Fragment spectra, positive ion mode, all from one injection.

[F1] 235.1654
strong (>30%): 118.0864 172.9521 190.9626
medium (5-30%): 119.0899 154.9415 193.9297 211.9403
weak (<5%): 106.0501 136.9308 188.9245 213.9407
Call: Peaks explained: 118.0864 C5H12NO2+, 106.0501 C3H8NO3+. Composition C10H23N2O4+; not identified further. Much of the strong signal is not assigned to this ion. Retention 0.4 min.

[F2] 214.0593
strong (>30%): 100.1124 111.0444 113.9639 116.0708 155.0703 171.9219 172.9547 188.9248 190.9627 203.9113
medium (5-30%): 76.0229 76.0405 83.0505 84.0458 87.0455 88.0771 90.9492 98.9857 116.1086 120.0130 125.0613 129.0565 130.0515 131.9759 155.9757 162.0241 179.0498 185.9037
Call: Tentative composition C6H13KN3O3+. This ion alone may not settle the call. Retention 0.4 min.

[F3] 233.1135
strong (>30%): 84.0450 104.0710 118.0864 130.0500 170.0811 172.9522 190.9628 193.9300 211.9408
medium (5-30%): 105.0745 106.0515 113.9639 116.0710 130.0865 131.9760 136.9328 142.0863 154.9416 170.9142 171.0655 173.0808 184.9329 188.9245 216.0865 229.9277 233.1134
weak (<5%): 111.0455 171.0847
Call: Peaks explained: 170.0811 C8H12NO3+, 104.0710 C4H10NO2+, 84.0450 C4H6NO+. Likely formula C9H16N2O5 ([M+H]+, ion C9H17N2O5+). Confidence 0.81. Retention 0.4 min.
Structure candidates for C9H16N2O5 [M+H]+, most likely first: gamma-Glutamyl-2-aminobutyric acid, CCC(NC(=O)CCC(N)C(=O)O)C(=O)O (21%) | gamma-Glutamyl-GABA, NC(CCC(=O)NCCCC(=O)O)C(=O)O (5%) | CC(CNC(=O)CCC(N)C(=O)O)C(=O)O (3%) | something else (71%)

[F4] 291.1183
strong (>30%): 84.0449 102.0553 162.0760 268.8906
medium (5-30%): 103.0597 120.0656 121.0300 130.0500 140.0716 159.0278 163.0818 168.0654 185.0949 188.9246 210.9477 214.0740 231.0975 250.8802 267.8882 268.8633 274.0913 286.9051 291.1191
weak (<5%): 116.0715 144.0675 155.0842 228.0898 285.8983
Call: Peaks explained: 168.0654 C8H10NO3+, 162.0760 C6H12NO4+, 102.0553 C4H8NO2+, 84.0449 C4H6NO+. Likely formula C11H18N2O7 ([M+H]+, ion C11H19N2O7+). Likely class: Carboxylic acids and derivatives. Confidence 0.99. Retention 0.4 min.

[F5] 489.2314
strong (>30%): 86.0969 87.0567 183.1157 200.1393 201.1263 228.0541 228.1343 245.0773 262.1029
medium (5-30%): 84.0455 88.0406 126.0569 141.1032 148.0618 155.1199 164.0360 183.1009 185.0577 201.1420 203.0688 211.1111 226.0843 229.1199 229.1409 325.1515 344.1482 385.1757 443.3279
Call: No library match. No formula scored well. Small ions: 155.1199 C8H15N2O+, 87.0567 C3H7N2O+, 86.0969 C5H12N+. Possible markers: 86.0969 (leucine or isoleucine immonium). Retention 0.6 min.

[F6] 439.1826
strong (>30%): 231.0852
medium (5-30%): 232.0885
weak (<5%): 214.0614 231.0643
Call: Tentative composition C18H24N8NaO4+. This ion alone may not settle the call. Confidence 0.58. Retention 0.8 min.

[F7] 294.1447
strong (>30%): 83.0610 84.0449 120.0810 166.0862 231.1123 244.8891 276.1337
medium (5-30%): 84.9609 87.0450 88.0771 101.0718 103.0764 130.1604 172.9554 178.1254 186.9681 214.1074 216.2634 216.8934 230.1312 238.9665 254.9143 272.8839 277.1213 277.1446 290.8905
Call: Peaks explained: 276.1337 C14H18N3O3+, 166.0862 C9H12NO2+, 120.0810 C8H10N+. Tentatively Gln-Phe, NC(=O)CCC(N)C(=O)NC(Cc1ccccc1)C(=O)O or a related isomer (C14H19N3O4, [M+H]+). Confidence 0.66. Retention 1.0 min.
Structure candidates for C14H19N3O4 [M+H]+, most likely first: Gln-Phe, NC(=O)CCC(N)C(=O)NC(Cc1ccccc1)C(=O)O (66%) | something else (34%)

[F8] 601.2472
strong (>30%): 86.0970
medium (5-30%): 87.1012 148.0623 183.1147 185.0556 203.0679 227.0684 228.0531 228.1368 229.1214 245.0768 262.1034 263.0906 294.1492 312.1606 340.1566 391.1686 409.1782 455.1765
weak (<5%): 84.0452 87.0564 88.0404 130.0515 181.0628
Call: Fragment formulas: 340.1566 C20H22NO4+, 312.1606 C19H22NO3+, 262.1034 C9H16N3O6+, 86.0970 C5H12N+. Likely formula C24H36N6O12 ([M+H]+, ion C24H37N6O12+). Confidence 0.86. Retention 1.7 min.
Structure candidates for C24H36N6O12 [M+H]+, most likely first: CC(C)CC(NC(=O)C(CC(=O)O)NC(=O)C1CCC(=O)N1)C(=O)NC(CC(N)=O)C(=O)NC(CCC(=O)O)C(=O)O (in silico) (16%) | something else (84%)

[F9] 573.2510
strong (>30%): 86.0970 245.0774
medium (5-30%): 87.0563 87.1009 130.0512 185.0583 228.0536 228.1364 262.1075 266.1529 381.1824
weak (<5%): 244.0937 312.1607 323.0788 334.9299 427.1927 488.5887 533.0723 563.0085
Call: Assigned ions: 312.1607 C19H22NO3+, 244.0937 C9H14N3O5+, 130.0512 C5H8NO3+, 87.0563 C3H7N2O+, 86.0970 C5H12N+. Likely formula C23H36N6O11 ([M+H]+, ion C23H37N6O11+). Confidence 0.85. Retention 1.7 min.

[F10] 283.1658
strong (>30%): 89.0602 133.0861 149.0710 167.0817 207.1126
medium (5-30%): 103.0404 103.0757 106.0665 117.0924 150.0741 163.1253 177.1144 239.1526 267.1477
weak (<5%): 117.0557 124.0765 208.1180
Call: Assigned ions: 207.1126 C11H15N2O2+, 167.0817 C8H11N2O2+, 149.0710 C8H9N2O+, 103.0757 C5H11O2+. Tentative composition C14H23N2O4+. Confidence 0.53. Retention 1.7 min.

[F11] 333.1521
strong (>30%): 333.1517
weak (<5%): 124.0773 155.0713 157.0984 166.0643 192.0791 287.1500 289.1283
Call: Likely formula C13H26O8 ([M+Na]+, ion C13H26NaO8+). A better scan would help confirm this. Confidence 0.74. Retention 2.0 min.

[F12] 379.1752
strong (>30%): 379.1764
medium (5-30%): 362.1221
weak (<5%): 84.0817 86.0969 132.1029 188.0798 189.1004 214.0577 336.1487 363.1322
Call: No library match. No formula scored well. Small ions: 86.0969 C5H12N+, 84.0817 C5H10N+. Possible markers: 86.0969 (leucine or isoleucine immonium). Retention 2.2 min.

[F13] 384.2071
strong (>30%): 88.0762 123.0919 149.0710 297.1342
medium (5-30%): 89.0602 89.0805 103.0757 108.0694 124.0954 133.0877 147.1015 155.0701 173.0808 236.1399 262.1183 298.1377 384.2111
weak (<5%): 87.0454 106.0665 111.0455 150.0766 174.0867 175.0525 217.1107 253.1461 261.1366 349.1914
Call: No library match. No formula scored well. Small ions: 89.0602 C4H9O2+, 88.0762 C4H10NO+. Possible markers: 89.0602 (polyethylene glycol unit). Retention 2.6 min.

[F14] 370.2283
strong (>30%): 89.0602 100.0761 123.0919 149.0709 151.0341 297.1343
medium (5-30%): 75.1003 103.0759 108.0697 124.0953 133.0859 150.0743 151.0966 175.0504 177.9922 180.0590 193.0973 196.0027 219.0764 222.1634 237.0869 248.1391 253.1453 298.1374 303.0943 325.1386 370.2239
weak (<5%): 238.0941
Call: Fragment formulas: 297.1343 C16H17N4O2+, 123.0919 C7H11N2+. Likely formula C20H27N5O2 ([M+H]+, ion C20H28N5O2+). Confidence 0.87. Retention 2.8 min.

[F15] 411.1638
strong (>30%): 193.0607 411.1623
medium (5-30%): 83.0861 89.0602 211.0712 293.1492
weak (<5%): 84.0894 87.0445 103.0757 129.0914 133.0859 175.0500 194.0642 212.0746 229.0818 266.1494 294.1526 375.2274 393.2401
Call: Composition C18H28NaO9+; not identified further. This ion alone may not settle the call. Retention 4.1 min.

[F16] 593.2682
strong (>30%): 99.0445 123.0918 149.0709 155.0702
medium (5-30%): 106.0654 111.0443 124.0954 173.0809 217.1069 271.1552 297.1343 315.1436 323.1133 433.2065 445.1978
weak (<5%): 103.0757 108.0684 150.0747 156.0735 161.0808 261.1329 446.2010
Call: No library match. Formula candidates: C24H41N4O13+ 0.11. Retention 4.4 min.

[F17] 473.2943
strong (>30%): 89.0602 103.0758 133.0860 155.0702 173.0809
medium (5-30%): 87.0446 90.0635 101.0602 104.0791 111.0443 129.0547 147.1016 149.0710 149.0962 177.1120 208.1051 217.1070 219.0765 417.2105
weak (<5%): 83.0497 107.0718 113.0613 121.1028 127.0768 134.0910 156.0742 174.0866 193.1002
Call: Main product ions: 103.0758 C5H11O2+, 89.0602 C4H9O2+. [M+H]+ of C21H44O11; best candidate, uncertain: COCCOCCOCCOCCOCCOCCOCCOCCOCCOCCO. Confidence 0.53. Retention 4.6 min.
Structure candidates for C21H44O11 [M+H]+, most likely first: COCCOCCOCCOCCOCCOCCOCCOCCOCCOCCO (53%) | something else (47%)

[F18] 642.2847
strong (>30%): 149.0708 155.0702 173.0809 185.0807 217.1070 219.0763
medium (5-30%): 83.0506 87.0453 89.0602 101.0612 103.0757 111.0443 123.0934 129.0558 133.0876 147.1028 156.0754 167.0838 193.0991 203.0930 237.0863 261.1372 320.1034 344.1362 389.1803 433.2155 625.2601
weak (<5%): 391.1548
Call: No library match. Formula candidates: C36H40N3O8+ 0.30; C29H44N3O13+ 0.18. Mass differences fit NH3 to 625.2601. Small ions: 123.0934 C7H11N2+, 89.0602 C4H9O2+, 87.0453 C4H7O2+. Possible markers: 89.0602 (polyethylene glycol unit). Retention 4.9 min.

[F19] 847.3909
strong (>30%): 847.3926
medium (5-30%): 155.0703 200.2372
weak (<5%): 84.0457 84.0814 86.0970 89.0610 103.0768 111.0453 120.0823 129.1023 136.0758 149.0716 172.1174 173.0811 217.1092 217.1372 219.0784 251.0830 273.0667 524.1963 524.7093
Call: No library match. No formula scored well. Small ions: 86.0970 C5H12N+, 84.0814 C5H10N+, 84.0457 C4H6NO+. Possible markers: 86.0970 (leucine or isoleucine immonium), 84.0814 (lysine or pipecolate immonium). Retention 5.0 min.

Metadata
Organism: Homo sapiens
MS platform: Q Exactive
Study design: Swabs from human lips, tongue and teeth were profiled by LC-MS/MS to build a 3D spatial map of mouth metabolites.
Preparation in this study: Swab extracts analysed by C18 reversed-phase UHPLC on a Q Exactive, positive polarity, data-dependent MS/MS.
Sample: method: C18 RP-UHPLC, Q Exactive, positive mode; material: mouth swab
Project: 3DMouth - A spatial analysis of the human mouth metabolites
Tags: Human, Swab, Mouth, Teeth
